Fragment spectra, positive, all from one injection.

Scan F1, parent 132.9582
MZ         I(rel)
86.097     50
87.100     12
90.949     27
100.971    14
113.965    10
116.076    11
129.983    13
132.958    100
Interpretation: Probably not a sample metabolite as such: iron adduct ion, FeC2H5O3+. Estimated probability 0.97. RT 14.4 min.

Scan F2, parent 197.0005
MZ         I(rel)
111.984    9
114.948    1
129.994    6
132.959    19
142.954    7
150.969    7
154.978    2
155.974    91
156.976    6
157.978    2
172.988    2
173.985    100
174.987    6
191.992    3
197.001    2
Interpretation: Likely inorganic or metal-containing ion. Estimated probability 0.80. RT 14.4 min.

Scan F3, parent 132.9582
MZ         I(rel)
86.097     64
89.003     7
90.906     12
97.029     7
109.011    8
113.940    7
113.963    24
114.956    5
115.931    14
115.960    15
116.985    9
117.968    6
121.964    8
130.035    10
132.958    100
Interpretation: Probably not a sample metabolite as such: iron adduct ion, FeC2H5O3+. A better scan would help confirm this. Estimated probability 0.95. RT 14.4 min.

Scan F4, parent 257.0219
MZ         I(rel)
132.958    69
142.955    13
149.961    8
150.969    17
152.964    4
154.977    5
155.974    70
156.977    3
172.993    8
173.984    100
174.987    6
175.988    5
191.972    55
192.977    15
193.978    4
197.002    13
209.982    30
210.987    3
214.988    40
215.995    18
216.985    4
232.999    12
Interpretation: Likely inorganic or metal-containing ion. Estimated probability 0.80. RT 14.4 min.

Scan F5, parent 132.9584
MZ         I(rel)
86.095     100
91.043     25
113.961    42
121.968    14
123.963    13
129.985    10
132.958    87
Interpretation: Probably not a sample metabolite as such: iron adduct ion, FeC2H5O3+. Estimated probability 0.97. RT 14.4 min.

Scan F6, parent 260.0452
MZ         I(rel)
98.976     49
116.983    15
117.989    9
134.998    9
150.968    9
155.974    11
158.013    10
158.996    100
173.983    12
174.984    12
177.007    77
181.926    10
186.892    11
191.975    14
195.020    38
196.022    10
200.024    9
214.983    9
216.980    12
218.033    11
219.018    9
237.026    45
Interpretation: Probably not a sample metabolite as such: calcium adduct ion, CaC8H14NO6+. A better scan would help confirm this. Estimated probability 0.93. RT 14.4 min.

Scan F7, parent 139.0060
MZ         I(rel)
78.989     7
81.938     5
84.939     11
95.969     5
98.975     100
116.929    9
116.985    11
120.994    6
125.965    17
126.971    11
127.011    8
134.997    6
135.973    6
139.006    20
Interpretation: Best ion formula, uncertain: C3H7O4S+. A better scan would help confirm this. Estimated probability 0.71. RT 14.5 min.
Peak formulas, by exact mass: 139.006 = precursor; 120.994 = C3H5O3S+; 98.975 = H3O4S+
Possible structures for C3H6O4S [M+H]+ (probability): 6% 4-methyl-1,3,2-dioxathiolane 2,2-dioxide, CC1COS(=O)(=O)O1; 6% 1,3,2-dioxathiane 2,2-dioxide, O=S1(=O)OCCCO1; 88% not listed

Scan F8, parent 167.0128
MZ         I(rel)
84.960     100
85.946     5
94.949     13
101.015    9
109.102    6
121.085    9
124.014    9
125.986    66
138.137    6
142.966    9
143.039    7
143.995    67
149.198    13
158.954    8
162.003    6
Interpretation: Probably not a sample metabolite as such: calcium adduct ion, CaC5H7N2O2+. A better scan would help confirm this. Estimated probability 0.75. RT 14.5 min.

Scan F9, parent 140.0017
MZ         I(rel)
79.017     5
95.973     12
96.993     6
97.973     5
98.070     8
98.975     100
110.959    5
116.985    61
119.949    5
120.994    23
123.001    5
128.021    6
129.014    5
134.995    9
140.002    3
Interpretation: Likely inorganic or metal-containing ion. Estimated probability 0.80. RT 14.6 min.

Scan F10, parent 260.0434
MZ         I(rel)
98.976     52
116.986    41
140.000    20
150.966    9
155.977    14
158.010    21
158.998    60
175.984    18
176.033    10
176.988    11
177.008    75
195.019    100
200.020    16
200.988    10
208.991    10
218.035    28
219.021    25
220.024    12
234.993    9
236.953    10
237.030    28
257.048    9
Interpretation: Probably not a sample metabolite as such: calcium adduct ion, CaC8H14NO6+. Estimated probability 0.95. RT 14.6 min.

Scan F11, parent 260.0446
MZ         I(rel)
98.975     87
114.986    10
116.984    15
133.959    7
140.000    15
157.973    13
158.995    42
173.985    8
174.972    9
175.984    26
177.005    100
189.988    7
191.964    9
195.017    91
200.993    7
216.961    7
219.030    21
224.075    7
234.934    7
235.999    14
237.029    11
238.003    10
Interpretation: Probably not a sample metabolite as such: calcium adduct ion, CaC8H14NO6+. Estimated probability 0.95. RT 14.6 min.

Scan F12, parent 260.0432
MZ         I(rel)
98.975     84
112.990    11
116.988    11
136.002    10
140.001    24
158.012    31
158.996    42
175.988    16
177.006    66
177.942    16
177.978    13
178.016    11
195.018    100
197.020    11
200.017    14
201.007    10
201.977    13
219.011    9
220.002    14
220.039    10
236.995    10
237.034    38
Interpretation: Probably not a sample metabolite as such: calcium adduct ion, CaC8H14NO6+. Estimated probability 0.95. RT 14.6 min.

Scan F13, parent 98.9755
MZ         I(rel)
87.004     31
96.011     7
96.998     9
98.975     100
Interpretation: Best ion formula, uncertain: H3O4S+. May be an in-source fragment. RT 14.6 min.

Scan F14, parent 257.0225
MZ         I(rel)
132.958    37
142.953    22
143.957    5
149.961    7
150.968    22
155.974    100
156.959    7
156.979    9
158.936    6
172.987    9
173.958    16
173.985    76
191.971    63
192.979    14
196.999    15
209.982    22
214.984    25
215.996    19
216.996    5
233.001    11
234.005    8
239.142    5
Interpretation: Likely inorganic or metal-containing ion. Estimated probability 0.80. RT 14.6 min.

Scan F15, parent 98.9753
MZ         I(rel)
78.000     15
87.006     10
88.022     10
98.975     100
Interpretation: Best ion formula, uncertain: H3O4S+. May be an in-source fragment. RT 14.7 min.

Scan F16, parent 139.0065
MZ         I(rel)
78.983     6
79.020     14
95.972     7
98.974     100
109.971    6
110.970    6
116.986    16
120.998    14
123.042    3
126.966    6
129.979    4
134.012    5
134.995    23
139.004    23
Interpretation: Best ion formula, uncertain: C3H7O4S+. A better scan would help confirm this. Estimated probability 0.81. RT 14.7 min.
Peak formulas, by exact mass: 139.004 = precursor; 98.974 = H3O4S+

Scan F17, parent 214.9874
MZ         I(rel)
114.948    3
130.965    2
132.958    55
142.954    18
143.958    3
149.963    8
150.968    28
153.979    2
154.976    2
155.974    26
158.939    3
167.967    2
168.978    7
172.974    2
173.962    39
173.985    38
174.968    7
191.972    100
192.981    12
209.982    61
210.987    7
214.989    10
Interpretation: Likely inorganic or metal-containing ion. Estimated probability 0.80. RT 14.7 min.

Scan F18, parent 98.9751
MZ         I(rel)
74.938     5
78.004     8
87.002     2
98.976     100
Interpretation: Best ion formula, uncertain: H3O4S+. May be an in-source fragment. RT 14.7 min.

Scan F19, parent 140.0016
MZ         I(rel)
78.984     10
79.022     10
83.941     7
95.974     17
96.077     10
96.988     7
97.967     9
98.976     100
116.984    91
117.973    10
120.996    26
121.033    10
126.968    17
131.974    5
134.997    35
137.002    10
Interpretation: Likely inorganic or metal-containing ion. Estimated probability 0.80. RT 14.7 min.

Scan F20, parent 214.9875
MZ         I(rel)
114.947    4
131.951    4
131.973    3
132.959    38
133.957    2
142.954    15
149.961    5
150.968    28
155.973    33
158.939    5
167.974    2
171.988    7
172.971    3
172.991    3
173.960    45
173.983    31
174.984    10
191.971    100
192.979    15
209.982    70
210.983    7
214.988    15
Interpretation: Likely inorganic or metal-containing ion. Estimated probability 0.80. RT 14.7 min.

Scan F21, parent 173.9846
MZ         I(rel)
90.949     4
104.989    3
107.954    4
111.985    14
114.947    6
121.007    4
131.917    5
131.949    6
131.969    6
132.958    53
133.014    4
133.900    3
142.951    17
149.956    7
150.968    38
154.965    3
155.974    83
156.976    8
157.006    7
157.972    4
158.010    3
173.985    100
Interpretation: Likely inorganic or metal-containing ion. Estimated probability 0.80. RT 14.7 min.

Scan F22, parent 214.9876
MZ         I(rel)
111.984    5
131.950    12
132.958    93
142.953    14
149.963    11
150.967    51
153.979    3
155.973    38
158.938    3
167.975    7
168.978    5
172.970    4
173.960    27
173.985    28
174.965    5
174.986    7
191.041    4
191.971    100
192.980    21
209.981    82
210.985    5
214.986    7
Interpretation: Likely inorganic or metal-containing ion. Estimated probability 0.80. RT 14.7 min.

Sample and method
Acquired on: maXis
Preparation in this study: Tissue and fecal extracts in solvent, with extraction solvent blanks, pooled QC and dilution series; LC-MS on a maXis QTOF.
Run type: pooled QC
Data set: CalTech murine model autism study
MassIVE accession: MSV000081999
